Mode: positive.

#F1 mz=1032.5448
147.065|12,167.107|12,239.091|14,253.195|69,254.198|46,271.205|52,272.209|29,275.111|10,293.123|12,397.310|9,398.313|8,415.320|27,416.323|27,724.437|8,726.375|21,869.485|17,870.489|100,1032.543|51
The ion is C51H83O21+. The selected precursor is its M+1 isotope peak. Retention 5.2 min.

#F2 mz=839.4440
85.029|5 C4H5O2+,97.029|4,109.029|5 C6H5O2+,115.076|6 C6H11O2+,127.039|9,155.085|3,157.101|4,159.117|4,187.060|12 C8H11O5+,205.071|8 C8H13O6+,251.179|100,253.195|16 C19H25+,269.190|26,281.226|5 C21H29+,311.200|15 C21H27O2+,395.293|6,473.254|16 C27H37O7+,533.274|19 C29H41O9+
Likely formula C43H66O16 ([M+H]+, ion C43H67O16+). This scan alone may not settle the call. Confidence 0.72. Retention 5.3 min.

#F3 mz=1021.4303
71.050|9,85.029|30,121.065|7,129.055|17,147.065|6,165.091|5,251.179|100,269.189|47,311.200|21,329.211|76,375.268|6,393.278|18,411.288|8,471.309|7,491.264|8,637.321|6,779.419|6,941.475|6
Small ions: 147.065 C6H11O4+, 121.065 C8H9O+, 85.029 C4H5O2+. Retention 5.2 min.

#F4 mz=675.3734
85.029|4 C4H5O2+,109.029|6 C6H5O2+,113.060|4 C6H9O2+,127.039|11,145.101|4 C11H13+,155.086|7 C12H11+,157.101|4,169.101|4,187.060|17 C8H11O5+,195.117|4,205.071|6 C8H13O6+,251.179|100,253.195|18 C19H25+,269.190|21,311.201|12 C21H27O2+,473.252|11 C27H37O7+,533.274|9 C29H41O9+,675.375|7 C37H55O11+ (precursor)
Best ion formula, uncertain: C37H55O11+. Confidence 0.86. Retention 5.5 min.

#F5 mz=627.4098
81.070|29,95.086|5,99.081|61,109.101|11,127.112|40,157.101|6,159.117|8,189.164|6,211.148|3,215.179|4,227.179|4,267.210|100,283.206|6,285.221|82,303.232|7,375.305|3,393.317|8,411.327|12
Small ions: 159.117 C12H15+, 157.101 C12H13+, 127.112 C8H15O+, 109.101 C8H13+, 99.081 C6H11O+, 81.070 C6H9+. Retention 5.4 min.

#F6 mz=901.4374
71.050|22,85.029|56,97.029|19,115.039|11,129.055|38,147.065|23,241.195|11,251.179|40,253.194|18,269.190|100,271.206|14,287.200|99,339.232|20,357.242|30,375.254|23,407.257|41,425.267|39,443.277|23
Small ions: 147.065 C6H11O4+, 115.039 C5H7O3+, 97.029 C5H5O2+, 85.029 C4H5O2+. Retention 5.1 min.

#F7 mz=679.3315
71.050|8 C4H7O+,85.029|21 C4H5O2+,103.039|5 C4H7O3+,109.029|6 C6H5O2+,127.039|11,129.055|10,145.101|4 C11H13+,155.085|5 C12H11+,157.101|5 C12H13+,159.117|5 C12H15+,187.060|6 C8H11O5+,205.071|8 C8H13O6+,251.179|67,253.195|13 C19H25+,269.189|5,297.075|100 C17H13O5+,311.200|7 C21H27O2+,605.186|8
Best ion formula, uncertain: C35H51O13+. Confidence 0.57. Retention 5.3 min.

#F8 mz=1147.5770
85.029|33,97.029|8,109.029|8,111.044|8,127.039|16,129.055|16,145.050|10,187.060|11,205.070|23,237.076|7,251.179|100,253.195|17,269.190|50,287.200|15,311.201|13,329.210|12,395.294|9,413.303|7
Best ion formula, uncertain: C56H89O24+. The selected precursor is its M+2 isotope peak. Confidence 0.83. Retention 5.2 min.

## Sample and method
Species: Arisaema triphyllum
Mass spectrometer: Orbitrap Fusion
Material: flower
Setting: botanical garden, adult live plants
Project: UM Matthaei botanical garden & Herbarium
